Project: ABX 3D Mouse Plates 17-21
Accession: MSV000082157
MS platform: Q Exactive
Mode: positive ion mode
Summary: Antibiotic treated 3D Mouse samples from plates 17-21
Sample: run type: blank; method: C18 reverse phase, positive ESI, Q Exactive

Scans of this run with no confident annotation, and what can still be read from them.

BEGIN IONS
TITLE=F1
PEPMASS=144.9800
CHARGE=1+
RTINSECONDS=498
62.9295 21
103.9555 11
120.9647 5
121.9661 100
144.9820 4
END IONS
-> Reads as inorganic or metal-containing ion. This scan alone may not settle the call.

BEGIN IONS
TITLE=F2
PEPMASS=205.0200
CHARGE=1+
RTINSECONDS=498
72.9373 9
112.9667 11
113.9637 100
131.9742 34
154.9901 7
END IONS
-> Reads as inorganic or metal-containing ion.

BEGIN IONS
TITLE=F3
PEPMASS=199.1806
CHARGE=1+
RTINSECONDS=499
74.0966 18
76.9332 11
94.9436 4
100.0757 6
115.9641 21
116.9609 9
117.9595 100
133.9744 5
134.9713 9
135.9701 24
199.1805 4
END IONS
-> Likely formula C11H22N2O ([M+H]+, ion C11H23N2O+). Some main peaks are unassigned, so the spectrum may be mixed.

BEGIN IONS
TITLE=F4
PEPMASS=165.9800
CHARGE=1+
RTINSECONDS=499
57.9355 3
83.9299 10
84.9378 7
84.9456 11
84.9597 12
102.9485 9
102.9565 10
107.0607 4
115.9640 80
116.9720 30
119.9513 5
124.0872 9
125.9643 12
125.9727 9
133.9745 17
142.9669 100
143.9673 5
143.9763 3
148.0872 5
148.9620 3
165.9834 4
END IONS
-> Reads as inorganic or metal-containing ion.

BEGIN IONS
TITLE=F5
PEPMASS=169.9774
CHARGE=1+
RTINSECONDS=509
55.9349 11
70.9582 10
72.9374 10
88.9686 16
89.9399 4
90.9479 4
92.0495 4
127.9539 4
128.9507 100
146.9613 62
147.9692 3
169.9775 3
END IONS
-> Reads as inorganic or metal-containing ion.

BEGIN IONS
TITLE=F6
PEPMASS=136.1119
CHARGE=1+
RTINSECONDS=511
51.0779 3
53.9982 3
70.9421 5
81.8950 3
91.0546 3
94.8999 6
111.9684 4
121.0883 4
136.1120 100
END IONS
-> Ion formula C9H14N+; adduct and structure open.

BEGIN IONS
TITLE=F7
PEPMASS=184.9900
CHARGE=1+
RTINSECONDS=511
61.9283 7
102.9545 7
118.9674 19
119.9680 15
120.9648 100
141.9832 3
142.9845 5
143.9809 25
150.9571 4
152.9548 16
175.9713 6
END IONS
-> Reads as inorganic or metal-containing ion.

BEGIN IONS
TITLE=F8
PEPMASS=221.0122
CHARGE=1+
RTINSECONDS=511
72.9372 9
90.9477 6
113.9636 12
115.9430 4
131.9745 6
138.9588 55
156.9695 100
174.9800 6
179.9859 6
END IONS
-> Reads as inorganic or metal-containing ion.
